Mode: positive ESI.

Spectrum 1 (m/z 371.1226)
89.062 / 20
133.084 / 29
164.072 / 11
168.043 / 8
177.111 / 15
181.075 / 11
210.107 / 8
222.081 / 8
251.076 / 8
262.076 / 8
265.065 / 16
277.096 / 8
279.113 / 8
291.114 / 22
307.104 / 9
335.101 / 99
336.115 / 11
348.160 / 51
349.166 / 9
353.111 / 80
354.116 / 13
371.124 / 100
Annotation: Mass differences fit H2O to 353.111, 2 H2O to 335.101. Peaks explained: 353.111 C19H17N2O5+, 335.101 C19H15N2O4+. Best ion formula, uncertain: C19H19N2O6+. It comes off at 2.3 min.

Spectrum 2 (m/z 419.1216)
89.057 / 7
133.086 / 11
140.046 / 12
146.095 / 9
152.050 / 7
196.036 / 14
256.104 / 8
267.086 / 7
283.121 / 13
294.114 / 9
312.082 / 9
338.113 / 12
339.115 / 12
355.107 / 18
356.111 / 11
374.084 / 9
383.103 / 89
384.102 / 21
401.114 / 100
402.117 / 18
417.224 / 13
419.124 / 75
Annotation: By mass alone: 133.086 C6H13O3+. No confident formula. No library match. It comes off at 2.8 min.

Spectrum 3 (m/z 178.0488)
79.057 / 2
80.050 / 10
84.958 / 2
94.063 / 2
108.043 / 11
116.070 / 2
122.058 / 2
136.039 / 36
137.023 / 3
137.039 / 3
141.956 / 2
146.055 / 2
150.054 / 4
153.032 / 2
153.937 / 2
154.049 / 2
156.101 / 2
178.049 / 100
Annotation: Mass differences fit CO to 150.054, C2H2O to 136.039. Likely N-Acetyl Mesalazine, CC(=O)Nc1ccc(O)c(C(=O)O)c1 (C9H9NO4, [M+H-H2O]+). Class: Benzene and substituted derivatives. It comes off at 1.0 min.
Ranked candidates for C9H9NO4 [M+H-H2O]+: 0.88 N-Acetyl Mesalazine, CC(=O)Nc1ccc(O)c(C(=O)O)c1 | 0.12 none of these

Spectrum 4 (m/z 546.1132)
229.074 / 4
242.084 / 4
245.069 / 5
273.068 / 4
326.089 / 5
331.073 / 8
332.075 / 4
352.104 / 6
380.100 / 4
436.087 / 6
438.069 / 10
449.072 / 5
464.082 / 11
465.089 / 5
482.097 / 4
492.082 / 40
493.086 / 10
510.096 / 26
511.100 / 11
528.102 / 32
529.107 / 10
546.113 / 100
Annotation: Mass differences fit H2O to 528.102, 3 H2O to 492.082, CH2O2 + H2O to 482.097. Best ion formula, uncertain: C27H20N3O10+. It comes off at 3.6 min.
Ranked candidates for C27H19N3O10 [M+H]+: 0.19 O=C(O)c1cc(N=C2C=C(Nc3ccc(O)c(C(=O)O)c3)C(=Nc3ccc(O)c(C(=O)O)c3)C=C2O)ccc1O | 0.81 none of these

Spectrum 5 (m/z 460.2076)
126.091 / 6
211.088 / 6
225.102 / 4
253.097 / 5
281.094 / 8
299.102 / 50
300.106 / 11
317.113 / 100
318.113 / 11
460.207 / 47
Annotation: Peaks explained: 318.113 C20H16NO3+, 317.113 C16H17N2O5+, 299.102 C16H15N2O4+, 281.094 C21H13O+. Best ion formula, uncertain: C23H30N3O7+. It comes off at 2.4 min.

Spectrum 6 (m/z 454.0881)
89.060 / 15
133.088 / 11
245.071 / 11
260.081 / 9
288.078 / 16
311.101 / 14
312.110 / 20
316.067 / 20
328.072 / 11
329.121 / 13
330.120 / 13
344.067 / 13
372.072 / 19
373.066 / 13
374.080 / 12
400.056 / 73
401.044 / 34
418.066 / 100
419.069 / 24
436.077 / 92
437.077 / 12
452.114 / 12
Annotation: Mass differences fit H2O to 436.077, 2 H2O to 418.066, 3 H2O to 400.056. By mass alone: 89.060 C4H9O2+. Formula candidates: C19H18F2N3O6S+ 0.23. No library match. It comes off at 2.6 min.

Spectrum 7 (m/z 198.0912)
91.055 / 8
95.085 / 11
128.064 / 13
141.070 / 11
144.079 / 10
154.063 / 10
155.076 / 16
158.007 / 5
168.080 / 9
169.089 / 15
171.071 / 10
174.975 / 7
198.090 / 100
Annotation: Mass differences fit CH2O to 168.080. Best ion formula, uncertain: C13H12NO+. This scan alone may not settle the call. It comes off at 3.5 min.

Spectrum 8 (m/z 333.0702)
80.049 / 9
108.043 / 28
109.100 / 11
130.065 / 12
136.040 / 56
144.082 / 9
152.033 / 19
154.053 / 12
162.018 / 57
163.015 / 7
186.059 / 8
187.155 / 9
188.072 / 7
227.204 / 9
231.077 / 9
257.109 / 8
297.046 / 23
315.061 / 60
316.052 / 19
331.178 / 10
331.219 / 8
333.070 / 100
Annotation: Mass differences fit H2O to 315.061. Assigned ions: 315.061 C15H11N2O6+, 136.040 C7H6NO2+, 108.043 C6H6NO+. Best ion formula, uncertain: C15H13N2O7+. It comes off at 2.8 min.
Ranked candidates for C15H12N2O7 [M+H]+: 0.39 O=C(Nc1ccc(O)c(C(=O)O)c1)Nc1ccc(O)c(C(=O)O)c1 | 0.03 O=C(Nc1ccc(C(=O)O)c(O)c1)Nc1ccc(C(=O)O)c(O)c1 | 0.58 none of these

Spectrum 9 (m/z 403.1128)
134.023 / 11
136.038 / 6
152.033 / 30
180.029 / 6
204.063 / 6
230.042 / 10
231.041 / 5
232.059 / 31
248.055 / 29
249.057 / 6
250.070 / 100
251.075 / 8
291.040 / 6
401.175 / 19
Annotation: Formula candidates: C19H19N2O8+ 0.60. The first would be C19H18N2O8 as [M+H]+. Under C19H19N2O8+: main product ions: 250.070 C12H12NO5+, 248.055 C12H10NO5+, 232.059 C12H10NO4+, 180.029 C8H6NO4+, 152.033 C7H6NO3+, 134.023 C7H4NO2+. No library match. It comes off at 2.7 min.

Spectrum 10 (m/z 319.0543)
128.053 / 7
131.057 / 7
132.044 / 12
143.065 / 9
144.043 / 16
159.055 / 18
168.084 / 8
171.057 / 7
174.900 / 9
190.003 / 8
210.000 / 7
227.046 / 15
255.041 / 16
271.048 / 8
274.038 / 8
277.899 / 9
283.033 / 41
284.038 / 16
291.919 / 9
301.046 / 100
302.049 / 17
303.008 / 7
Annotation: Mass differences fit 2 H2O to 283.033. Formula candidates: C14H11N2O7+ 0.57. The first would be C14H10N2O7 as [M+H]+. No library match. It comes off at 1.7 min.

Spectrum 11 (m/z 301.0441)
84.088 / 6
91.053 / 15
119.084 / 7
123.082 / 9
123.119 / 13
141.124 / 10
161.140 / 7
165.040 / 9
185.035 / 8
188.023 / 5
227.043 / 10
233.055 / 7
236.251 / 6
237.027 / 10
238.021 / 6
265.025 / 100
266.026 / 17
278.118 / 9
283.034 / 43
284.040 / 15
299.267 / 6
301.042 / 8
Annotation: Mass differences fit H2O to 283.034. Best ion formula, uncertain: C14H9N2O6+. It comes off at 3.5 min.
Ranked candidates for C14H8N2O6 [M+H]+: 0.25 Cinnabarinic acid, Nc1c(C(=O)O)c2nc3c(C(=O)O)cccc3oc-2cc1=O | 0.05 O=C(O)c1c[nH]c2c(ccc3[nH]cc(C(=O)O)c(=O)c32)c1=O | 0.70 none of these

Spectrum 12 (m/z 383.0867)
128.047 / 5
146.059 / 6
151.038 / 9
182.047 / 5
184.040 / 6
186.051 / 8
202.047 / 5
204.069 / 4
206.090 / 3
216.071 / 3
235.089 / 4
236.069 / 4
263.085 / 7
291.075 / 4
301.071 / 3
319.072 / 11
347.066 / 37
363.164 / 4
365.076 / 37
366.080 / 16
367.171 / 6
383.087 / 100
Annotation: Mass differences fit H2O to 365.076, 2 H2O to 347.066, CH2O2 + H2O to 319.072. No confident formula. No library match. It comes off at 3.0 min.

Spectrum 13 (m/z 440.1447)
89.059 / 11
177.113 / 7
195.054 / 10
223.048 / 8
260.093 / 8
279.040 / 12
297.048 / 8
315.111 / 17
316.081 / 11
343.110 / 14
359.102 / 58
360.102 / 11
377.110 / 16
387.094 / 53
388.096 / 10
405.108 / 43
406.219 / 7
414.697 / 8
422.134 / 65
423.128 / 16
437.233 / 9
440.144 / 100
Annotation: Mass differences fit H2O to 422.134, H2O + NH3 to 405.108. Ion C22H22N3O7+, likely [M+H]+ of C22H21N3O7; structure open. It comes off at 2.5 min.

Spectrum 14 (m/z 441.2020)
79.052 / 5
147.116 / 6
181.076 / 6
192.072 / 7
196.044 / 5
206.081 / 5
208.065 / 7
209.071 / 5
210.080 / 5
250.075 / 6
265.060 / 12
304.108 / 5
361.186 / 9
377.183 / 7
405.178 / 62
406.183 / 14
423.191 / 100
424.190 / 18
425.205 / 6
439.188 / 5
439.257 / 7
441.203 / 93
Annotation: Mass differences fit H2O to 423.191. Ion C24H29N2O6+, likely [M+H]+ of C24H28N2O6; structure open. It comes off at 3.3 min.

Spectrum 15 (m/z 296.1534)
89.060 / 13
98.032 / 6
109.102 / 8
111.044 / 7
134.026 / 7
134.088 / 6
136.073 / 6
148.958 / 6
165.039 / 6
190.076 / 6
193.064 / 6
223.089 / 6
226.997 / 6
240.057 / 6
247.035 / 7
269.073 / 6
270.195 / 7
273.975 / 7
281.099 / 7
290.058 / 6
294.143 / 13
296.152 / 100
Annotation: By mass alone: 109.102 C8H13+. No confident formula. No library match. It comes off at 1.7 min.

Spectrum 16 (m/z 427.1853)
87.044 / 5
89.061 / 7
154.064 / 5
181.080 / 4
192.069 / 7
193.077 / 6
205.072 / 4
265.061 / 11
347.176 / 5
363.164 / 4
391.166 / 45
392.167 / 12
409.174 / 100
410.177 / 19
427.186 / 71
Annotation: Mass differences fit H2O to 409.174. Ion C23H27N2O6+, likely [M+H]+ of C23H26N2O6; structure open. It comes off at 3.1 min.

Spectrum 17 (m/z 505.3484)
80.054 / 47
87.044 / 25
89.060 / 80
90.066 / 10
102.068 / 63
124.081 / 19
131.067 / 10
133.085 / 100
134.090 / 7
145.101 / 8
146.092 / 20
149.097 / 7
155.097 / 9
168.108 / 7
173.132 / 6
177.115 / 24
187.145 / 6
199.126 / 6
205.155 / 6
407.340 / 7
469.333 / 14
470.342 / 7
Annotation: Best ion formula, uncertain: C30H49O6+. This scan alone may not settle the call. It comes off at 3.1 min.

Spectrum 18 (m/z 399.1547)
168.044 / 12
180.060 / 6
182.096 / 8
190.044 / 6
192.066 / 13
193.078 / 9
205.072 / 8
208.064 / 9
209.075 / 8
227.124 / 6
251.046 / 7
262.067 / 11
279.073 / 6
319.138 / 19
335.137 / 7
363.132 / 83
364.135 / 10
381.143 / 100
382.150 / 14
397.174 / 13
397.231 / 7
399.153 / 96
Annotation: Mass differences fit H2O to 381.143, 2 H2O to 363.132. Best ion formula, uncertain: C21H23N2O6+. It comes off at 2.8 min.

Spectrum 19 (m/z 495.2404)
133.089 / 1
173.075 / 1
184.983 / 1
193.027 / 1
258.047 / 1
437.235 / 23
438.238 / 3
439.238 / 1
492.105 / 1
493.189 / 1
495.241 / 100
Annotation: Best ion formula, uncertain: C20H40NaO12+. It comes off at 1.0 min.

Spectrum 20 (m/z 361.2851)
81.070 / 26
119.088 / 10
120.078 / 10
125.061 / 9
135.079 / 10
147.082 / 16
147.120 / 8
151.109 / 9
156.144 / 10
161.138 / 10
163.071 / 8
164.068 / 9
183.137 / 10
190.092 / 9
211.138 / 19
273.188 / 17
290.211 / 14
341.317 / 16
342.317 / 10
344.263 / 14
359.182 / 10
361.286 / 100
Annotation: Best ion formula, uncertain: C22H37N2O2+. Another ion of the same compound would help confirm this. It comes off at 3.5 min.

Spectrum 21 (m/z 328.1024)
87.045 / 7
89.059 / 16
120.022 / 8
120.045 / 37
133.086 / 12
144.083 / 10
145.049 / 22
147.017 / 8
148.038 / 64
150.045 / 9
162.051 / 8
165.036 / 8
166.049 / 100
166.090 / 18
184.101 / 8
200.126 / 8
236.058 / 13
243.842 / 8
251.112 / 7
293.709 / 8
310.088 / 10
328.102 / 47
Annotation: Mass differences fit C6H10O5 to 166.049, C6H12O6 to 148.038. Best ion formula, uncertain: C14H18NO8+. It comes off at 2.2 min.
Ranked candidates for C14H17NO8 [M+H]+: 0.21 HBOA + O-Hex, O=C1Nc2ccccc2OC1OC1OC(CO)C(O)C(O)C1O | 0.10 O=C1Oc2ccccc2NC1OC1OC(CO)C(O)C(O)C1O | 0.69 none of these

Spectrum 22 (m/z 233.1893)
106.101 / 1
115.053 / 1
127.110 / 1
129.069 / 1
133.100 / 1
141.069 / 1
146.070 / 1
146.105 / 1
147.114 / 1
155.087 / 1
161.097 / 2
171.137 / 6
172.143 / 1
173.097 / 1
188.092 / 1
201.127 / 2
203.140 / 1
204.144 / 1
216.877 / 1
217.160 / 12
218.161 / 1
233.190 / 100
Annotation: Best ion formula, uncertain: C16H25O+. This spectrum alone may not be enough to confirm it. It comes off at 3.4 min.

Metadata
Sample origin: Homo sapiens
MS platform: maXis
Run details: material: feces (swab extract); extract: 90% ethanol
Study: AMG 500 09202016
